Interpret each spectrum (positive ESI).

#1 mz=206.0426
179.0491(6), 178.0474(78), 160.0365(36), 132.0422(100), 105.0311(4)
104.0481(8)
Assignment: Ion formula C10H8NO4+; adduct and structure open. Elutes at 1.1 min.

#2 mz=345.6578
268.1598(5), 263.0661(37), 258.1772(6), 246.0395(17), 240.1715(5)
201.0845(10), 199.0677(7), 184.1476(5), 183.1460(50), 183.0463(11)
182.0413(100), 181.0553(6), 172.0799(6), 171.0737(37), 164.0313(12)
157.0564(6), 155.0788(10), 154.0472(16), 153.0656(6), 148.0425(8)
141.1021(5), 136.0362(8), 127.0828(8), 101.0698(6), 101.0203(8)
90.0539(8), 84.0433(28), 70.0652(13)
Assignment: Small ions: 101.0698 C4H9N2O+, 90.0539 C3H8NO2+, 70.0652 C4H8N+. Formula: undetermined. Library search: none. Elutes at 2.4 min.

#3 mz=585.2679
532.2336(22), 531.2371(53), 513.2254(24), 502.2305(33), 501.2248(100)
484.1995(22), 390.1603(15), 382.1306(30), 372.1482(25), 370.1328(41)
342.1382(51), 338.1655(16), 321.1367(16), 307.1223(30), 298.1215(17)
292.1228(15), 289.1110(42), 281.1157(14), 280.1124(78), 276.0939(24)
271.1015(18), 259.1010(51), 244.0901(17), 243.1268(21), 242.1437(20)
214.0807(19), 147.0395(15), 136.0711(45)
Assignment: Losses from the precursor: 3 H2O to 531.2371. Formula: undetermined. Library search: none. Elutes at 2.8 min.

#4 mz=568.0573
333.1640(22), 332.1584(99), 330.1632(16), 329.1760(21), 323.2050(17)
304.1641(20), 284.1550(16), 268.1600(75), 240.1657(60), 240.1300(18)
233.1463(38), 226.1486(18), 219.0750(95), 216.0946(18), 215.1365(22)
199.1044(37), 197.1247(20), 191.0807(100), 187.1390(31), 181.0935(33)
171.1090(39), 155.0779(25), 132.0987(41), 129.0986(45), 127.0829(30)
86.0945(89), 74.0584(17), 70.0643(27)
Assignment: Small ions: 70.0643 C4H8N+. Formula: undetermined. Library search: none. Elutes at 3.2 min.

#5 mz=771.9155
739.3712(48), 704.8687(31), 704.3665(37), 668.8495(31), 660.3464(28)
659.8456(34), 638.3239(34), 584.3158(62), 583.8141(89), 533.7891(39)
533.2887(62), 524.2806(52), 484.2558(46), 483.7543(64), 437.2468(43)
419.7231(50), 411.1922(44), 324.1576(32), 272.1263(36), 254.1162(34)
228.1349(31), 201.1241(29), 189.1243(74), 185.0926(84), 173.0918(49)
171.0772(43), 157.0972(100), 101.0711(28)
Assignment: Small ions: 101.0711 C4H9N2O+. Formula: undetermined. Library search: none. Elutes at 3.4 min.

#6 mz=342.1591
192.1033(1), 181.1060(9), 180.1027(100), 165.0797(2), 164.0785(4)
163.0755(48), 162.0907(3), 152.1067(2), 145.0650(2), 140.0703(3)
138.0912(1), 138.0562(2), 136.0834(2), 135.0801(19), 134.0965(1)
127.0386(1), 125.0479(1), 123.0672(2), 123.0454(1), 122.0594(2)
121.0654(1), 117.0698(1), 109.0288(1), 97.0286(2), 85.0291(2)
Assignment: Formula: undetermined. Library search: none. Elutes at 3.4 min.

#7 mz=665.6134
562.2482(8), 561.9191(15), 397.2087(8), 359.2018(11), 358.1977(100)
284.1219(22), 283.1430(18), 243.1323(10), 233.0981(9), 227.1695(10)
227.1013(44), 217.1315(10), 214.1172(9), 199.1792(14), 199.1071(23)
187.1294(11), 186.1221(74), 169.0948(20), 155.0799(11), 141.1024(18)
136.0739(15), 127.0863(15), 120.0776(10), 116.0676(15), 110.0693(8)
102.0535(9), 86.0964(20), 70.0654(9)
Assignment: Small ions: 102.0535 C4H8NO2+, 86.0964 C5H12N+, 70.0654 C4H8N+. Formula: undetermined. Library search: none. Elutes at 3.6 min.

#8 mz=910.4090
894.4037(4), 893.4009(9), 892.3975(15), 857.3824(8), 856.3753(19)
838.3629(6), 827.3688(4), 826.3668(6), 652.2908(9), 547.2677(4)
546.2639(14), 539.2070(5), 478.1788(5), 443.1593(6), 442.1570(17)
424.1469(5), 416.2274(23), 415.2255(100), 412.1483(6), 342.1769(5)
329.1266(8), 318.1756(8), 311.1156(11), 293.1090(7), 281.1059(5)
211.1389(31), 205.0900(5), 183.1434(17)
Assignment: Losses from the precursor: H2O to 892.3975, 3 H2O to 856.3753. Formula: undetermined. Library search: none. Elutes at 3.9 min.

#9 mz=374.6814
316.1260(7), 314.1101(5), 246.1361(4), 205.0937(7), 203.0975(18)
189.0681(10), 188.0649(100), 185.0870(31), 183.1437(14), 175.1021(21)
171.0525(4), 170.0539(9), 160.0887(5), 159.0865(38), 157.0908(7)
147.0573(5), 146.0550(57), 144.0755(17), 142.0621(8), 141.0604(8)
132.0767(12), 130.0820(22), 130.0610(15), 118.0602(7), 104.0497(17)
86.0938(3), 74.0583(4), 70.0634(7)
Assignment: Small ions: 144.0755 C5H10N3O2+, 104.0497 C7H6N+. Formula: undetermined. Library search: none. Elutes at 3.9 min.

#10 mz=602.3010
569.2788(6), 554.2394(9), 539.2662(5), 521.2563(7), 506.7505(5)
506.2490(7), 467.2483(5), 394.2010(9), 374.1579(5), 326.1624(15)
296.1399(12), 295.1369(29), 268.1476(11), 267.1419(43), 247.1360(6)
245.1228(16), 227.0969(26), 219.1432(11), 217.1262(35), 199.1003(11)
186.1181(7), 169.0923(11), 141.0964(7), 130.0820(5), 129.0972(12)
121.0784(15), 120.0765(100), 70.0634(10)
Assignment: Tentative formulas, best first: C33H43F3N3O2S+ (89% of fragment height). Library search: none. Elutes at 4.1 min.

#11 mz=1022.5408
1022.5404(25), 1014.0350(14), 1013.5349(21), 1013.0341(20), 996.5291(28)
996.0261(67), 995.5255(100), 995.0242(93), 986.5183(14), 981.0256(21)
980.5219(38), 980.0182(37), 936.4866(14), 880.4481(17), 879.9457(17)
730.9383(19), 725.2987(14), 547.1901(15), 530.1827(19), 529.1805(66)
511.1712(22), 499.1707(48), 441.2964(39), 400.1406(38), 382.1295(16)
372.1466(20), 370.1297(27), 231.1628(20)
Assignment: Losses from the precursor: HCN to 995.5255, 2 H2O to 986.5183. Formula: undetermined. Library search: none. Elutes at 4.4 min.

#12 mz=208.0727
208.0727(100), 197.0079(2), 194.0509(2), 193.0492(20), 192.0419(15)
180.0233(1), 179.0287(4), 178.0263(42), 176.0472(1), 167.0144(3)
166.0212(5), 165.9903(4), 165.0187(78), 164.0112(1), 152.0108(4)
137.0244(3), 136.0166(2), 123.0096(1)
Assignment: Tentative formulas, best first: C7H15NO4P+ (71% of fragment height). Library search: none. Elutes at 5.1 min.

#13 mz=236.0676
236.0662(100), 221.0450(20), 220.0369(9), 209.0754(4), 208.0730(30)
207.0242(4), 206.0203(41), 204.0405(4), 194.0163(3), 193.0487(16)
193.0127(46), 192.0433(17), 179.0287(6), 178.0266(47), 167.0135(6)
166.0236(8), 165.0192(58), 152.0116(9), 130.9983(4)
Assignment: Losses from the precursor: CO to 208.0730. Tentative formulas, best first: C8H15NO5P+ (78% of fragment height); C10H10N3O4+ (57% of fragment height). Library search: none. Elutes at 5.8 min.

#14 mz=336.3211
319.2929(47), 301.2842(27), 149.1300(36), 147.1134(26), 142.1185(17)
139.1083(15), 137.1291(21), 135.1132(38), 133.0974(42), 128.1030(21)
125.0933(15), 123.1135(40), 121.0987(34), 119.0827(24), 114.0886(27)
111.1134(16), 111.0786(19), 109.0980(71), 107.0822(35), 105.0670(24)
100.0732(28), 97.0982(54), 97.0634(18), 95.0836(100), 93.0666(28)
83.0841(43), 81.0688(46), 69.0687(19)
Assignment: Losses from the precursor: NH3 to 319.2929, H2O + NH3 to 301.2842. Small ions: 69.0687 C5H9+. Formula: undetermined. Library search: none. Elutes at 8.8 min.

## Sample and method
Sample origin: Mus musculus
MS platform: impact
Preparation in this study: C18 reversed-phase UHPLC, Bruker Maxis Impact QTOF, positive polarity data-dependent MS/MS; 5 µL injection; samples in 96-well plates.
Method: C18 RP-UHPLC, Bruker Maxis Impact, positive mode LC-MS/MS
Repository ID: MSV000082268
